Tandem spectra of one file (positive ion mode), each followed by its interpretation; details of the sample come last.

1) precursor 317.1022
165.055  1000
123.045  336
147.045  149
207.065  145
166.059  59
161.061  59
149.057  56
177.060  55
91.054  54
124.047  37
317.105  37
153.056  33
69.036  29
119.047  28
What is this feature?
C17H17O6+; most likely C17H16O6 as [M+H]+. No structure assigned. RT 3.3 min.
Peak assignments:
91.054: C7H7+
123.045: C7H7O2+
147.045: C9H7O2+
165.055: C9H9O3+
207.065: C11H11O4+
317.105: C17H17O6+ (precursor)

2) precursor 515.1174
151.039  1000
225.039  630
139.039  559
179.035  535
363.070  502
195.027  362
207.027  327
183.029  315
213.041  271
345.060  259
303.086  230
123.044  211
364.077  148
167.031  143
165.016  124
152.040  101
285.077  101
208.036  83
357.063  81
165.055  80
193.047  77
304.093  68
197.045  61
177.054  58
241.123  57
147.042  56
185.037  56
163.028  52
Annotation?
Ion formula probably C25H23O12+. A better scan would help confirm this. RT 3.6 min.
Peak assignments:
123.044: C7H7O2+
139.039: C7H7O3+
151.039: C8H7O3+
165.055: C9H9O3+
177.054: C10H9O3+
179.035: C9H7O4+
183.029: C8H7O5+
197.045: C9H9O5+
213.041: C9H9O6+
225.039: C10H9O6+
241.123: C16H17O2+
285.077: C16H13O5+
303.086: C16H15O6+
345.060: C17H13O8+
363.070: C17H15O9+
364.077: C17H16O9+•

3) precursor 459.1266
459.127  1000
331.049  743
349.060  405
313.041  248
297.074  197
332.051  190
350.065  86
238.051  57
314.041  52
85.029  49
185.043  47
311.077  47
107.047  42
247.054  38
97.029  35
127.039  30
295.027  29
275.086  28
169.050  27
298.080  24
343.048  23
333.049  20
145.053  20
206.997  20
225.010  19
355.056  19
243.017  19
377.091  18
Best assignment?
Composition C21H24NaO10+; not identified further. Much of the strong signal is not assigned to this ion. RT 4.1 min.

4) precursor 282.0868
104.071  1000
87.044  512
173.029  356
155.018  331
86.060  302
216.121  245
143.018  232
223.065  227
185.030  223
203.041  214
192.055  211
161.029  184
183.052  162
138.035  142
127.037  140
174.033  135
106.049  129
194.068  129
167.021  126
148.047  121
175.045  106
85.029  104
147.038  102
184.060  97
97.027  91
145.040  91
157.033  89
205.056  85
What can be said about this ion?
Small ions: 104.071 C4H10NO2+, 87.044 C4H7O2+, 86.060 C4H8NO+, 85.029 C4H5O2+. RT 0.3 min.

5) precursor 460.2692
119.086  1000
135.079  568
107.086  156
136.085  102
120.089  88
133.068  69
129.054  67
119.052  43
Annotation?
Ion formula probably C26H38NO6+. A better scan would help confirm this. RT 6.3 min.
Peak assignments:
107.086: C8H11+
119.086: C9H11+

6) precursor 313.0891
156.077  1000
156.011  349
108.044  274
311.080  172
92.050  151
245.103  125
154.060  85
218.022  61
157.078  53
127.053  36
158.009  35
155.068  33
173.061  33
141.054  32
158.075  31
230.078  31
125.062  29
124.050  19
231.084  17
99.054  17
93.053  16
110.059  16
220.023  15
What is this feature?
Ion formula probably C12H18NaO8+. A better scan would help confirm this. RT 4.3 min.

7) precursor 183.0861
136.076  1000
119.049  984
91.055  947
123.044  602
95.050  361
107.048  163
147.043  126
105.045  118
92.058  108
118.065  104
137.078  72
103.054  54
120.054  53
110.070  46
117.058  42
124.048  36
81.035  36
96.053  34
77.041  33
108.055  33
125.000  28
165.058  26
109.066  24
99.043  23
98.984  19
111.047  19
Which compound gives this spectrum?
Composition C6H15O6+; not identified further. Much of the strong signal is not assigned to this ion. RT 0.4 min.

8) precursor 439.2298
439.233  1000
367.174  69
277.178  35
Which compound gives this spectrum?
Ion formula probably C21H36NaO8+. RT 4.4 min.
Peak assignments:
277.178: C15H26NaO3+
439.233: C21H36NaO8+ (precursor)

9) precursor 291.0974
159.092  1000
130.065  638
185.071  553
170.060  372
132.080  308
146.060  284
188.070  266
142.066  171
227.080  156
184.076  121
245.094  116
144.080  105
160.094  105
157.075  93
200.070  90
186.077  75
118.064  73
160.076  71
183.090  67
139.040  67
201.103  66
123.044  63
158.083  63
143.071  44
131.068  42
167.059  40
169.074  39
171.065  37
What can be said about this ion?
[M+H]+ of C14H14N2O5; best candidate, uncertain: Malonyltryptophan, O=C(O)CC(=O)NC(Cc1c[nH]c2ccccc12)C(=O)O. RT 3.6 min.
Ranked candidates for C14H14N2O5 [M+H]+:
66% Malonyltryptophan, O=C(O)CC(=O)NC(Cc1c[nH]c2ccccc12)C(=O)O
34% not listed
Peak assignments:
118.064: C8H8N+
123.044: C7H7O2+
130.065: C9H8N+
132.080: C9H10N+
142.066: C10H8N+
144.080: C10H10N+
146.060: C9H8NO+
157.075: C10H9N2+
159.092: C10H11N2+
160.076: C10H10NO+
170.060: C11H8NO+
184.076: C12H10NO+
185.071: C11H9N2O+
188.070: C11H10NO2+
200.070: C12H10NO2+ (C2H5NO3 lost)
201.103: C12H13N2O+ (C2H2O4 lost)
227.080: C10H13NO5+•
245.094: C13H13N2O3+ (CH2O2 lost)

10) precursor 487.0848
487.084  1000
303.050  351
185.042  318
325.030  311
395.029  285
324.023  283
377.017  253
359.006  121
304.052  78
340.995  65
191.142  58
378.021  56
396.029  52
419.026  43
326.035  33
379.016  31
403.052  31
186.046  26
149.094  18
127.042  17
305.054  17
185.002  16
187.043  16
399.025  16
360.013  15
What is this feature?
Hyperoside, O=c1c(OC2OC(CO)C(O)C(O)C2O)c(-c2ccc(O)c(O)c2)oc2cc(O)cc(O)c12 or a close isomer (C21H20O12, [M+Na]+). RT 3.8 min.

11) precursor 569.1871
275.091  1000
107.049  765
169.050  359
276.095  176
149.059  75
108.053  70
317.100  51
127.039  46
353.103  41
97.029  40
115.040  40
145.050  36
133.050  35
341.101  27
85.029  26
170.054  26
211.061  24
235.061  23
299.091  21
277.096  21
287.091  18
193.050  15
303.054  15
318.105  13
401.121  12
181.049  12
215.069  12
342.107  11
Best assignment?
C26H33O14+; most likely C26H32O14 as [M+H]+. No structure assigned. Class: Flavonoids. RT 4.0 min.
Ranked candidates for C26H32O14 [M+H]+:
30% O=C(CCc1ccc(O)cc1)c1c(O)cc(O)cc1OC1OC(COC2OCC(O)C(O)C2O)C(O)C(O)C1O
4% Phloretin xylosyl-galactoside, O=C(CCc1ccc(O)cc1)c1c(O)cc(O)cc1OC1OC(CO)C(O)C(O)C1OC1OC(CO)C(O)C1O
66% not listed
Peak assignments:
97.029: C5H5O2+
107.049: C7H7O+
127.039: C6H7O3+
169.050: C8H9O4+
275.091: C15H15O5+

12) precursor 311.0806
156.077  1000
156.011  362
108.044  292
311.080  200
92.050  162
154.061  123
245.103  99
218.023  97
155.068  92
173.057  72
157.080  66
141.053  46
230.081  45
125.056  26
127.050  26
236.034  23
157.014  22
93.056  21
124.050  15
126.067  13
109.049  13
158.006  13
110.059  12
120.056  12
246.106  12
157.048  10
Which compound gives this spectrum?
[M+H]+ of C12H14N4O4S, probably Sulfadimethoxine, COc1cc(NS(=O)(=O)c2ccc(N)cc2)nc(OC)n1. Class: Benzene and substituted derivatives. RT 4.4 min.
Ranked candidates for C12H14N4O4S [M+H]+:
79% Sulfadimethoxine, COc1cc(NS(=O)(=O)c2ccc(N)cc2)nc(OC)n1
9% sulphamoprine, COc1cc(OC)nc(NS(=O)(=O)c2ccc(N)cc2)n1
5% Sulfadoxine, COc1ncnc(NS(=O)(=O)c2ccc(N)cc2)c1OC
7% not listed
Peak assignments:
92.050: C6H6N+
108.044: C6H6NO+
154.061: C6H8N3O2+
156.011: C6H6NO2S+
156.077: C6H10N3O2+
173.057: C6H9N2O4+
218.023: C6H8N3O4S+ (C6H7N lost)
245.103: C12H13N4O2+ (H2O2S lost)
311.080: C12H15N4O4S+ (precursor)

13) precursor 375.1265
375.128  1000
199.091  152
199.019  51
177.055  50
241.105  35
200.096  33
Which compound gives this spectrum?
Ion formula probably C14H24NaO10+. A better scan would help confirm this. RT 2.9 min.

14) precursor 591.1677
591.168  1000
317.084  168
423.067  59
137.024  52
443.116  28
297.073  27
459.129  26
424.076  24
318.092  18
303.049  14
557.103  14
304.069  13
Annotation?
C26H32NaO14+; most likely C26H32O14 as [M+Na]+. No structure assigned. RT 4.0 min.
Ranked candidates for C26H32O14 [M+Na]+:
7% O=C(CCc1ccc(O)cc1)c1c(O)cc(O)cc1OC1OC(COC2OCC(O)C(O)C2O)C(O)C(O)C1O
4% Phloretin xylosyl-galactoside, O=C(CCc1ccc(O)cc1)c1c(O)cc(O)cc1OC1OC(CO)C(O)C(O)C1OC1OC(CO)C(O)C1O
89% not listed
Peak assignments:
137.024: C7H5O3+
297.073: C15H14NaO5+
317.084: C11H18NaO9+
591.168: C26H32NaO14+ (precursor)

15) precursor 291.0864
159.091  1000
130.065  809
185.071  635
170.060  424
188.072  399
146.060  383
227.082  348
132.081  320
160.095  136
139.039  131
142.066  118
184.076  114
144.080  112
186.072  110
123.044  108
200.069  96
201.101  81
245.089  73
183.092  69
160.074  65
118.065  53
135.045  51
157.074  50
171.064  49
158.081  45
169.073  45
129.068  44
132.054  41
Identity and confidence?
Reads as calcium adduct ion (CaC9H19N2O6+). RT 3.6 min.

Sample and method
Source given for the study: food metagenome
Acquired on: maXis
Material: food
Method: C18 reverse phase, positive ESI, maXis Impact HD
Extract: ethanol-water
Study: GFOP - Food - Plate1-26;28
